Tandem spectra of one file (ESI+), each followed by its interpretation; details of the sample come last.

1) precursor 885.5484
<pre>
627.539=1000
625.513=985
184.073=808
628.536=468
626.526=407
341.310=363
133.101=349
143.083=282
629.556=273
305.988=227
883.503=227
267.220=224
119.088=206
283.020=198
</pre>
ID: Not annotated. Observed at 631 s.

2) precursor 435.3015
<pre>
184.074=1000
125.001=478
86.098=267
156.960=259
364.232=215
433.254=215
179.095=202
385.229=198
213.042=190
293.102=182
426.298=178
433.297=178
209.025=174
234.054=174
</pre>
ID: Unassigned. Observed at 644 s.

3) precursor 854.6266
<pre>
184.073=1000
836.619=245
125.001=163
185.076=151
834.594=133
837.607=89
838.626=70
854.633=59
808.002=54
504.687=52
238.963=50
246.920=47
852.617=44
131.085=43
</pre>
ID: Probably PC 40:4;O, C48H88NO9P, as [M+H]+. Estimated probability 0.77. Observed at 648 s.
Peak formulas, by exact mass: 131.085 C10H11+; 836.619 C48H87NO8P+ (loss of H2O); 854.633 C48H89NO9P+ (precursor)

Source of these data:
Organism: Homo sapiens
Acquired on: maXis 4G
Preparation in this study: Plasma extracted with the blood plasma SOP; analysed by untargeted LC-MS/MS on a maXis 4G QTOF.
Material: blood plasma
Clinical group: healthy
Title: Nobel twin study blood plasma
